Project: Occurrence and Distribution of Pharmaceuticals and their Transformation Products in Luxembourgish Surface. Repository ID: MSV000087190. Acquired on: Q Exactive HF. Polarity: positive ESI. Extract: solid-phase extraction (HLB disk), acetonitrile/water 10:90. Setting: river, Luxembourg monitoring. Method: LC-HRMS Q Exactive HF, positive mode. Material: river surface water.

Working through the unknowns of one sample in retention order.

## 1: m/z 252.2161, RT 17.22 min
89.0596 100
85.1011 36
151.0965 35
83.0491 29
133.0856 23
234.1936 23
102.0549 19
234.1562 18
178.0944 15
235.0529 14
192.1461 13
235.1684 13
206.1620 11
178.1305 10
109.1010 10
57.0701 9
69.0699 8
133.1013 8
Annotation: Tentative composition C12H30NO4+. (p = 0.59).
Chance of each structure for C12H26O4 [M+NH4]+: 2-[2-(2-hexoxyethoxy)ethoxy]ethanol, CCCCCCOCCOCCOCCO, p=0.23; other, p=0.77
Assigned peaks: m/z 151.0965 C6H15O4+; m/z 133.1013 C10H13+; m/z 133.0856 C6H13O3+; m/z 109.1010 C8H13+; m/z 89.0596 C4H9O2+; m/z 85.1011 C6H13+; m/z 83.0491 C5H7O+; m/z 69.0699 C5H9+; m/z 57.0701 C4H9+

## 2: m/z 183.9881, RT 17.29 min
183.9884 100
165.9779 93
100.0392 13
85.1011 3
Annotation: Tentative composition C7H6NOS2+. (p = 0.54).
Assigned peaks: m/z 183.9884 C7H6NOS2+ (precursor); m/z 165.9779 C7H4NS2+ (loss of H2O)

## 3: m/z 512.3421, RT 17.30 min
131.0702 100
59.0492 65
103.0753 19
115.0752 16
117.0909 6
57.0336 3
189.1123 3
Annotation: Tentative composition C24H50NO10+. (p = 0.64).
Assigned peaks: m/z 131.0702 C6H11O3+; m/z 117.0909 C6H13O2+; m/z 115.0752 C6H11O2+; m/z 103.0753 C5H11O2+; m/z 59.0492 C3H7O+

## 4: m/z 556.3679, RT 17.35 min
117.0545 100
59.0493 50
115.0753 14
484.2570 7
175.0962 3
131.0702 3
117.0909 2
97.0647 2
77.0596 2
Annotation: Ion C26H54NO11+, likely [M+NH4]+ of C26H50O11; structure open. (p = 0.83).
Assigned peaks: m/z 117.0545 C5H9O3+; m/z 115.0753 C6H11O2+; m/z 59.0493 C3H7O+

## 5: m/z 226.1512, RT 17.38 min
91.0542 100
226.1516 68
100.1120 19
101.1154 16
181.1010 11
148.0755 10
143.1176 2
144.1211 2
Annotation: Low-mass fragments fit 100.1120 C6H14N+.

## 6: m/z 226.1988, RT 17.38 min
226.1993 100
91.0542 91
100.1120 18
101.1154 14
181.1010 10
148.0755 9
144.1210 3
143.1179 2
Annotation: Likely Dicyclohexylurea, O=C(NC1CCCCC1)NC1CCCCC1 (C13H24N2O, [M+H]+). Class: Organic carbonic acids and derivatives. The selected precursor is its M+1 isotope peak. (p = 0.88)

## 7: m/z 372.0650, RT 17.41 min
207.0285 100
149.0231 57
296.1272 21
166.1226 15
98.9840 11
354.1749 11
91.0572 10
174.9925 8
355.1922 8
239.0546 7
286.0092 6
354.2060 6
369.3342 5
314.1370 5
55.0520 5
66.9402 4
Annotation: Tentative formulas, best first: C16H19ClNO5S+ 0.10.

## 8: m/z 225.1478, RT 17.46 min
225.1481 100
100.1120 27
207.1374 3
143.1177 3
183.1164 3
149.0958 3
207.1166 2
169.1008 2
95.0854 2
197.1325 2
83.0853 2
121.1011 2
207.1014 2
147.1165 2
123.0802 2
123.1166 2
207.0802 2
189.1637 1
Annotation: Ion C13H21O3+, likely [M+H]+ of C13H20O3; structure open.
